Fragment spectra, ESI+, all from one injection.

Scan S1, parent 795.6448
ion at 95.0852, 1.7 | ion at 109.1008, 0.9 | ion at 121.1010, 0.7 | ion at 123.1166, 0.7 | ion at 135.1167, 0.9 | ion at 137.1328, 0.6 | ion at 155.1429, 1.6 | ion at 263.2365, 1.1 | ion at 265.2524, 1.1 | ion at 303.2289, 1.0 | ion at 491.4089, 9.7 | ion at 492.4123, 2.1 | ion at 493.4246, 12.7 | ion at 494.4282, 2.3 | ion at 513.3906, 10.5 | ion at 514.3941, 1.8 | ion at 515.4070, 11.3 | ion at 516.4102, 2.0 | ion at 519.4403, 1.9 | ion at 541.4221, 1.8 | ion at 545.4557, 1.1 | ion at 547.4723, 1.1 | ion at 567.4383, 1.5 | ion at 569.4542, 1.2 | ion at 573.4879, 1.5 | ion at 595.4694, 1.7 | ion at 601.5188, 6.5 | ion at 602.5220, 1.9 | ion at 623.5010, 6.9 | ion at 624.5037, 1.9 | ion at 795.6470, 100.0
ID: Tentative composition C49H88NaO6+. It comes off at 26.0 min.
Assigned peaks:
  95.0852: C7H11+
  109.1008: C8H13+
  121.1010: C9H13+
  123.1166: C9H15+
  135.1167: C10H15+
  137.1328: C10H17+
  155.1429: C10H19O+
  263.2365: C18H31O+
  265.2524: C18H33O+
  303.2289: C18H32NaO2+
  491.4089: C31H55O4+
  493.4246: C31H57O4+
  519.4403: C33H59O4+
  545.4557: C35H61O4+
  547.4723: C35H63O4+
  567.4383: C35H60NaO4+
  573.4879: C37H65O4+
  595.4694: C37H64NaO4+
  601.5188: C39H69O4+
  623.5010: C39H68NaO4+
  795.6470: C49H88NaO6+ (precursor)

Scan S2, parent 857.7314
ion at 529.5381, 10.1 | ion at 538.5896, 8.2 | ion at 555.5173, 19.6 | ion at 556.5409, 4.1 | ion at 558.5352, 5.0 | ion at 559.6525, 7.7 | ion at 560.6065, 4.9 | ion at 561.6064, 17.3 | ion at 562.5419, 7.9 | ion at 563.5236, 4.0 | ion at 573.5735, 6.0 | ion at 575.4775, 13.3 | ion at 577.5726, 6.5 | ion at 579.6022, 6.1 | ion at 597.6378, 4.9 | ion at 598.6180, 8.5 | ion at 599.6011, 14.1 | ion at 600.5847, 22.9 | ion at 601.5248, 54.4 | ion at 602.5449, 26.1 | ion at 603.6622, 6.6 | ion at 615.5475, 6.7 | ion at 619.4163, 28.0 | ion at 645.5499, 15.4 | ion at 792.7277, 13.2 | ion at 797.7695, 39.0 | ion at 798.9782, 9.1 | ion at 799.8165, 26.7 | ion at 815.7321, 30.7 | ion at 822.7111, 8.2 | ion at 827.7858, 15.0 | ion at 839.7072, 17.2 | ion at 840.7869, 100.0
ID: Tentative composition C53H97N2O6+. This ion alone may not settle the call. It comes off at 26.2 min.

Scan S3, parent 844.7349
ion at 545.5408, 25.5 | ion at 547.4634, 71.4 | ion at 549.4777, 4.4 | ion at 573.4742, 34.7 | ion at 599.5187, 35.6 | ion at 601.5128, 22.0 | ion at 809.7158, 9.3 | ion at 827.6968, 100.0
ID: The ion is C53H98NO6+. It comes off at 26.6 min.

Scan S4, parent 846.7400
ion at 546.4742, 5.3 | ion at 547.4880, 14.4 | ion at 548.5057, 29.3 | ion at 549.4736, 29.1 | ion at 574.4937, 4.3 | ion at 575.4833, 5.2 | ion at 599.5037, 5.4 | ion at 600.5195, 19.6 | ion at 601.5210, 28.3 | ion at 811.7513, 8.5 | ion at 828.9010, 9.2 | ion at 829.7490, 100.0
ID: Tentative composition C53H98NO6+. The selected precursor is its M+2 isotope peak. It comes off at 26.7 min.

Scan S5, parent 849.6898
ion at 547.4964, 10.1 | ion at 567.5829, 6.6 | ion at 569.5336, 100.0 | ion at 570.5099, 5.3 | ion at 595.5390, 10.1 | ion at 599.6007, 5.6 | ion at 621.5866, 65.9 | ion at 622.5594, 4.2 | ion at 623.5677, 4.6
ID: The ion is C53H94NaO6+. A better scan would help confirm this. It comes off at 26.7 min.

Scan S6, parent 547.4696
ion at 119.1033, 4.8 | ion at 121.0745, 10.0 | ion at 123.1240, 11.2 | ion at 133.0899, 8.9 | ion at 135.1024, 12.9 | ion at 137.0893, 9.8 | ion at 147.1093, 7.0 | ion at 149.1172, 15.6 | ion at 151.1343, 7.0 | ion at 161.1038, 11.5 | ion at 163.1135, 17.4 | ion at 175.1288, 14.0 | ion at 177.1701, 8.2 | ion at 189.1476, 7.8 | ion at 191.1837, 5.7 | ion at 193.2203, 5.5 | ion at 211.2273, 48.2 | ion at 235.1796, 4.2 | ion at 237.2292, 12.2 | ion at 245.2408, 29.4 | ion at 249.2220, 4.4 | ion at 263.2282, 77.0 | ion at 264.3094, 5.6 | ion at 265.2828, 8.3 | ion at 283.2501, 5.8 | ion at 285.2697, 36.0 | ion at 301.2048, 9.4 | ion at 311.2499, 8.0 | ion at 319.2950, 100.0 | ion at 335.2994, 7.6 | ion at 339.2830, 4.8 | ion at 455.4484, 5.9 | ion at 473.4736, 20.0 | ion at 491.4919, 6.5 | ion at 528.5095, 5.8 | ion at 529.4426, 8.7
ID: The ion is C35H63O4+. A better scan would help confirm this. Some main peaks are unassigned, so the spectrum may be mixed. It comes off at 26.7 min.

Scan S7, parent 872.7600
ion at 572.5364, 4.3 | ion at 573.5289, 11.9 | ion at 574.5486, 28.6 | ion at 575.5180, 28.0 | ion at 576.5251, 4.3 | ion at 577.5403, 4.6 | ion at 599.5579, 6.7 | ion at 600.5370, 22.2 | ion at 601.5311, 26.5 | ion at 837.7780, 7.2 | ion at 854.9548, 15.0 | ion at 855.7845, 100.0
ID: Tentative composition C55H100NO6+. The selected precursor is its M+2 isotope peak. It comes off at 26.7 min.

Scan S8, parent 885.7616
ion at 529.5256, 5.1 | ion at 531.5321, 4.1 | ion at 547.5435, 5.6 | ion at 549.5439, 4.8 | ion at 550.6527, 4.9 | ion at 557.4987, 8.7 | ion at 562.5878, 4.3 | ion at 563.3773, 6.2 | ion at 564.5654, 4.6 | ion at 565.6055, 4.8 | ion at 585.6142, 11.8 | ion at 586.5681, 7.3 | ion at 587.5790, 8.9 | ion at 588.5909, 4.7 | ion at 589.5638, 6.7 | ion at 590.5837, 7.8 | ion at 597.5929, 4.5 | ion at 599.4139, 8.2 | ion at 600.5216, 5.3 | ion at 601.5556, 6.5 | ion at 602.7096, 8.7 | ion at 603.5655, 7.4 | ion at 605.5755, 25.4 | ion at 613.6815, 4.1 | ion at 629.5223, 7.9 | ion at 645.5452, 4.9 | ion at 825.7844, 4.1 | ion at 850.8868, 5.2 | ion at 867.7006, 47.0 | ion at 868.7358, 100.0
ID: Tentative composition C55H101N2O6+. This ion alone may not settle the call. Estimated probability 0.77. It comes off at 26.7 min.
Assigned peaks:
  547.5435: C37H71O2+
  589.5638: C38H73N2O2+
  590.5837: C39H76NO2+
  597.5929: C37H77N2O3+
  601.5556: C40H73O3+
  603.5655: C35H75N2O5+
  605.5755: C42H73N2+
  629.5223: C39H69N2O4+
  645.5452: C41H73O5+
  868.7358: C55H98NO6+ loss of NH3

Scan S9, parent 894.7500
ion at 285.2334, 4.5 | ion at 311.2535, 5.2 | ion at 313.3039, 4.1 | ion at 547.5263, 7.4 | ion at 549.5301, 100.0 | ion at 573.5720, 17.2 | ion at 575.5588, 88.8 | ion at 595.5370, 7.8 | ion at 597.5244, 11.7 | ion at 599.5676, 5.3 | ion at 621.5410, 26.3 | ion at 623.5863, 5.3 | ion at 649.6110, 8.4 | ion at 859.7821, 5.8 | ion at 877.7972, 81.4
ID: The ion is C57H100NO6+. A better scan would help confirm this. It comes off at 26.8 min.

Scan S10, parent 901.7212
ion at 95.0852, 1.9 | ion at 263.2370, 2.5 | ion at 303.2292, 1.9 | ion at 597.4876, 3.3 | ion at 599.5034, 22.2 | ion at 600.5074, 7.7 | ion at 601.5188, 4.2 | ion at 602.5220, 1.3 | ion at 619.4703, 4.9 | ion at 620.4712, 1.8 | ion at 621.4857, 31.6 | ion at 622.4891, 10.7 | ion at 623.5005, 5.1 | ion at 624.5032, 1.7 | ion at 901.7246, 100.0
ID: Tentative composition C57H98NaO6+. It comes off at 26.8 min.
Assigned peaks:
  95.0852: C7H11+
  263.2370: C18H31O+
  303.2292: C18H32NaO2+
  597.4876: C39H65O4+
  599.5034: C39H67O4+
  601.5188: C39H69O4+
  901.7246: C57H98NaO6+ (precursor)

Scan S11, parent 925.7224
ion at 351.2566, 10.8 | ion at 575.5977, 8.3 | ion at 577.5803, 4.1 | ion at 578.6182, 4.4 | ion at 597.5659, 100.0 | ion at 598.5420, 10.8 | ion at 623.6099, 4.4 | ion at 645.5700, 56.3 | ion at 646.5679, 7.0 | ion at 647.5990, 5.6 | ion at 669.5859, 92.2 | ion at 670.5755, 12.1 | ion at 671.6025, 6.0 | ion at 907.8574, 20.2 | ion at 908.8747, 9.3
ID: The ion is C59H98NaO6+. A better scan would help confirm this. It comes off at 26.9 min.

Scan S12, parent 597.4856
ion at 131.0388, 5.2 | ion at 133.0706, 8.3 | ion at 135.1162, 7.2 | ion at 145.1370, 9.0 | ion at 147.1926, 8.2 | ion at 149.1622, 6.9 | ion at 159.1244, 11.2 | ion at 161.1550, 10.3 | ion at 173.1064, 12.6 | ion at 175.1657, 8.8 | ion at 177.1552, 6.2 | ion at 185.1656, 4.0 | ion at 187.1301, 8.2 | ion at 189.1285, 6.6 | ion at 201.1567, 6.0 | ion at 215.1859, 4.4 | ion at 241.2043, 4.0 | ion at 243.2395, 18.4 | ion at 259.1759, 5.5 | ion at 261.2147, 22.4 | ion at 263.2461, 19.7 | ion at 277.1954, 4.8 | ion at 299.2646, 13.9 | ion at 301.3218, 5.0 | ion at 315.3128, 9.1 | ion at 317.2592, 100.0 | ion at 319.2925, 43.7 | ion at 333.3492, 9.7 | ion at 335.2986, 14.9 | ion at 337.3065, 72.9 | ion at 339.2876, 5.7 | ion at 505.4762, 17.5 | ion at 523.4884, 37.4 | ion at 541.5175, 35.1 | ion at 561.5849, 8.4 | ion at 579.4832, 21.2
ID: Tentative composition C39H65O4+. A better scan would help confirm this. Some main peaks are unassigned, so the spectrum may be mixed. It comes off at 26.9 min.

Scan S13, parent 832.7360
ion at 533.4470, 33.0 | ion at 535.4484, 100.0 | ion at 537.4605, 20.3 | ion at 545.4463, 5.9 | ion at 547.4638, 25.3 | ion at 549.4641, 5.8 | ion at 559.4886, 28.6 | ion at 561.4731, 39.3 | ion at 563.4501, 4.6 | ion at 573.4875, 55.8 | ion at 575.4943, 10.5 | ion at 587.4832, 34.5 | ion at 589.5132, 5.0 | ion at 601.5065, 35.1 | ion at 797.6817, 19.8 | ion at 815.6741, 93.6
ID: The ion is C52H98NO6+. Some main peaks are unassigned, so the spectrum may be mixed. It comes off at 26.9 min.

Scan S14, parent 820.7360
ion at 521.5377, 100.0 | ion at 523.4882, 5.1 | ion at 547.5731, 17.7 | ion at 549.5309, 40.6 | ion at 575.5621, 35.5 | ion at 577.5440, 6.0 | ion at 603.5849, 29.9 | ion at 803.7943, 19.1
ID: Tentative composition C51H98NO6+. A better scan would help confirm this. It comes off at 27.0 min.

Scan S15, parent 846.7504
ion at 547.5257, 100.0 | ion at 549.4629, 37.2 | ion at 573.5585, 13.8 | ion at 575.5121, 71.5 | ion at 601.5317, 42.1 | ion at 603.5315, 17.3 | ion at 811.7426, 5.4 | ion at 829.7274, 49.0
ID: Tentative composition C53H100NO6+. It comes off at 27.1 min.

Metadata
Source: Homo sapiens
Acquired on: LTQ Velos ETD
Material: blood plasma
Method: LC-MS/MS lipidomics positive mode
Clinical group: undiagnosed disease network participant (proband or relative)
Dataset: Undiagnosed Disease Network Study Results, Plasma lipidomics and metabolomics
